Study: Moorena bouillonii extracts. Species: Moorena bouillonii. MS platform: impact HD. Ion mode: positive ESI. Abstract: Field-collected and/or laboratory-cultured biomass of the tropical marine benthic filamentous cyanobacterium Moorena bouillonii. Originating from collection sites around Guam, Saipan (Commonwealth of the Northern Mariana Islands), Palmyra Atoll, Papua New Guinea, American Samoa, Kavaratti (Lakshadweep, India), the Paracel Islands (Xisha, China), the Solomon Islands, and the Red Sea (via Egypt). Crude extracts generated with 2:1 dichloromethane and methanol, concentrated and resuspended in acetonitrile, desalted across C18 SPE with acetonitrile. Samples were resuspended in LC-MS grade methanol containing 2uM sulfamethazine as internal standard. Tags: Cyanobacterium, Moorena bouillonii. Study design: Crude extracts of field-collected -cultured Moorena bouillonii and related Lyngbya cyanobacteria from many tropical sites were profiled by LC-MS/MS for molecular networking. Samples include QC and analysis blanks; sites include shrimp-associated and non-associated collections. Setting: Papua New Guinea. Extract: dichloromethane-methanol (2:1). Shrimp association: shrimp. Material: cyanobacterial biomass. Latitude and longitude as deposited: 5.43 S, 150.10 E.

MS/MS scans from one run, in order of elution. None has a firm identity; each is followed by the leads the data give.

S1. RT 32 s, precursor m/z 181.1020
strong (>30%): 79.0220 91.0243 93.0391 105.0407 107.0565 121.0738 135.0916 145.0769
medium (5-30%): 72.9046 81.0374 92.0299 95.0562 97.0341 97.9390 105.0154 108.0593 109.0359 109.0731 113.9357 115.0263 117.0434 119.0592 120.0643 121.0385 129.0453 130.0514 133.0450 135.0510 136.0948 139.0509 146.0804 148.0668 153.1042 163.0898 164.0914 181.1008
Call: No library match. Formula: undetermined.

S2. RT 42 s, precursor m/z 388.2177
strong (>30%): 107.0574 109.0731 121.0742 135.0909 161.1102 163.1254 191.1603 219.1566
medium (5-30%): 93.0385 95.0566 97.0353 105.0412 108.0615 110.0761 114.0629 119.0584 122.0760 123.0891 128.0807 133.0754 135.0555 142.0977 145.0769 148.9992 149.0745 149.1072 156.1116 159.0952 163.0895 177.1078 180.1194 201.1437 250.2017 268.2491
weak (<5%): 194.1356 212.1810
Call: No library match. Formula: undetermined. Fragments with one fitting formula: 149.1072 C9H13N2+, 142.0977 C6H12N3O+, 133.0754 C8H9N2+.

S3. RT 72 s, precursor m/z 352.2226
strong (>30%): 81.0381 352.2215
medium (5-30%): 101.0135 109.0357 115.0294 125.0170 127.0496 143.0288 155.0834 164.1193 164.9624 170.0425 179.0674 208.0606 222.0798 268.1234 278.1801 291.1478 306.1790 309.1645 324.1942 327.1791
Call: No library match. Formula: undetermined. Mass differences fit C2H6O to 306.1790. Fragments with one fitting formula: 127.0496 C5H7N2O2+.

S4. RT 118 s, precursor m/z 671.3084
strong (>30%): 593.2755 [C35H37N4O5+ (C2H6O3 lost)] 594.2759 653.2985 [C37H41N4O7+ (H2O lost)] 671.3068 [precursor]
medium (5-30%): 540.0061 547.2360 595.2927 [C35H39N4O5+ (C2H4O3 lost)] 612.2955 621.2747 622.2714 654.3022 655.3000
Call: Ion formula probably C37H43N4O8+.

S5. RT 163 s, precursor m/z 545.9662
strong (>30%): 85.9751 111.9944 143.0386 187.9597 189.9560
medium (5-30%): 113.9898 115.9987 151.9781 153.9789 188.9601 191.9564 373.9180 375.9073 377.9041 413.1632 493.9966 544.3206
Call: Likely inorganic or metal-containing ion.

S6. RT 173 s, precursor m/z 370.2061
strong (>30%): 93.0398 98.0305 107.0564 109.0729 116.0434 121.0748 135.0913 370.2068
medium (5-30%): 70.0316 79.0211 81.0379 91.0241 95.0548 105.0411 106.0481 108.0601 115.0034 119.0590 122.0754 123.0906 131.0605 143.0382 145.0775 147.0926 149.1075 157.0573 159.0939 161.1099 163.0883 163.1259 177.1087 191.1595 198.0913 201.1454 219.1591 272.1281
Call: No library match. Formula: undetermined. Fragments with one fitting formula: 149.1075 C9H13N2+, 135.0913 C8H11N2+, 131.0605 C8H7N2+.

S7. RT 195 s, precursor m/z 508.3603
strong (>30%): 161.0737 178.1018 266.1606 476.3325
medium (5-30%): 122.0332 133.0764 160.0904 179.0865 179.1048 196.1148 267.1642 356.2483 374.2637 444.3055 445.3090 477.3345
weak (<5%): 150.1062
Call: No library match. Formula: undetermined. Mass differences fit CH4O to 476.3325. Fragments with one fitting formula: 133.0764 C8H9N2+.

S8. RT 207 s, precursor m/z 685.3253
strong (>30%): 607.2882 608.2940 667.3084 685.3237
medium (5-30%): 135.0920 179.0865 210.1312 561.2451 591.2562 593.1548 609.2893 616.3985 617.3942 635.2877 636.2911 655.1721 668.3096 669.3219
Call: Likely formula C38H44N4O8 ([M+H]+, ion C38H45N4O8+).

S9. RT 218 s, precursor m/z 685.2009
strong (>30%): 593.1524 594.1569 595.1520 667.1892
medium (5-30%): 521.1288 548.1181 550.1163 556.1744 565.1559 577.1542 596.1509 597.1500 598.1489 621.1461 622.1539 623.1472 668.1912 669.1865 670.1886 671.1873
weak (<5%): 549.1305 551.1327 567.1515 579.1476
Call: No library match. Tentative formulas, best first: C34H34N2NaO12+ (score 0.88, explains 83%). If right, neutral C34H34N2O12, [M+Na]+. Under C34H34N2NaO12+: assigned ions: 671.1873 C33H32N2NaO12+, 667.1892 C34H32N2NaO11+, 596.1509 C31H27NNaO10+, 595.1520 C27H28N2NaO12+, 593.1524 C31H26N2NaO9+, 549.1305 C31H21N2O8+. Mass differences fit H2O to 667.1892.

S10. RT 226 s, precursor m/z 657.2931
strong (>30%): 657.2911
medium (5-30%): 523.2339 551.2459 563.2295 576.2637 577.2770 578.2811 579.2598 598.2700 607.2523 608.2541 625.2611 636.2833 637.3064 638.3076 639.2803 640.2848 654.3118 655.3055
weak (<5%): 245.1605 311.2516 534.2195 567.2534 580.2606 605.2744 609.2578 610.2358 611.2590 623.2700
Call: Likely formula C36H40N4O8 ([M+H]+, ion C36H41N4O8+).

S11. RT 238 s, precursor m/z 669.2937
strong (>30%): 529.2200 [C30H31N3O6+•] 575.2667 [C35H35N4O4+ (C2H6O4 lost)] 619.2542 [C36H35N4O6+ (CH6O2 lost)] 620.2592 637.2648 [C36H37N4O7+ (CH4O lost)] 638.2694
medium (5-30%): 143.0443 [C5H7N2O3+] 495.2902 [C34H39O3+] 499.2068 [C26H31N2O8+] 501.2243 [C26H33N2O8+] 503.2047 507.3632 518.2330 [C34H32NO4+] 519.2468 [C25H35N4O8+] 527.2019 530.2265 [C30H32N3O6+] 531.1985 555.1953 556.2059 [C31H30N3O7+] 559.2292 [C31H33N3O7+•] 563.2149 [C29H31N4O8+] 564.2382 [C35H34NO6+] 565.2482 573.2224 [C32H33N2O8+ (C5H8N2 lost)] 574.2145 576.2657 577.2632 591.2602 [C35H35N4O5+ (C2H6O3 lost)] 610.2803 621.2655 635.2844 639.2639 649.3001 667.3146 667.4081 669.2911 [precursor]
Call: Likely formula C37H40N4O8 ([M+H]+, ion C37H41N4O8+).

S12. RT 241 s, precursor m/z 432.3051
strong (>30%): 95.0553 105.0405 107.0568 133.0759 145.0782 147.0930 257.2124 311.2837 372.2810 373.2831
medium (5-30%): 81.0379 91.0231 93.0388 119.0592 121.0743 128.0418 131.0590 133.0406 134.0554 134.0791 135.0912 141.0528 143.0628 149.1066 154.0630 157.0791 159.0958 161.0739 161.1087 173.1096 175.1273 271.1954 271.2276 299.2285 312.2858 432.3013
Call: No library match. Formula: undetermined. Fragments with one fitting formula: 135.0912 C8H11N2+, 133.0759 C8H9N2+.

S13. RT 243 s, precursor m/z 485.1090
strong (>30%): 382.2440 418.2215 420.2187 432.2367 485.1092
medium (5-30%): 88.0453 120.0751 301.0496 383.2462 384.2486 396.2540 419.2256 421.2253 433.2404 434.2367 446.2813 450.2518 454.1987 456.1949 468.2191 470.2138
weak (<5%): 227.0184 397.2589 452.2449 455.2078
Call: Likely siloxane background ion. This scan alone may not settle the call.

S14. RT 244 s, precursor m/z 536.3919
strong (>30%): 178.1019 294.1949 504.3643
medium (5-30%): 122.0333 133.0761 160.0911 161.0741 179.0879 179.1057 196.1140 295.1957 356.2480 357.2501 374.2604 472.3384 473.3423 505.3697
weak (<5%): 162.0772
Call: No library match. Formula: undetermined. Mass differences fit CH4O to 504.3643. Fragments with one fitting formula: 133.0761 C8H9N2+.

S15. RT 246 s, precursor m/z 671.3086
strong (>30%): 671.3093 [precursor]
medium (5-30%): 579.2576 [C31H37N3O8+•] 598.2773 [C34H38N4O6+•] 599.2806 607.2543 [C35H35N4O6+ (C2H8O2 lost)] 619.2558 [C36H35N4O6+ (CH8O2 lost)] 637.2701 639.2843 651.2773 653.2971 [C37H41N4O7+ (H2O lost)] 654.3071 [C37H42N4O7+•] 669.2975
weak (<5%): 505.2203 523.2266 [C35H29N3O2+•] 524.2383 [C28H34N3O7+] 531.2362 533.2251 551.2278 [C32H31N4O5+] 551.2661 552.2538 563.2621 566.2472 567.2534 568.2624 576.2658 577.2720 [C36H37N2O5+ (CH6N2O3 lost)] 580.2604 581.2773 597.2681 601.2480 608.2605 624.2567 [C35H36N4O7+•] 625.2614 626.2584 638.2726 640.2792
Call: Likely formula C37H42N4O8 ([M+H]+, ion C37H43N4O8+).

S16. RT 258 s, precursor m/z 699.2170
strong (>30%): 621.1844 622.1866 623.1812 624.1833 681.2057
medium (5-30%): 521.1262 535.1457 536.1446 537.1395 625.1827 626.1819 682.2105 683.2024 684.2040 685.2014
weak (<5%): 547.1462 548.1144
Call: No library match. Tentative formulas, best first: C27H40N4NaO14S+ (score 0.14, explains 89%). Mass differences fit H2O to 681.2057, C2H5NO2 to 624.1833.
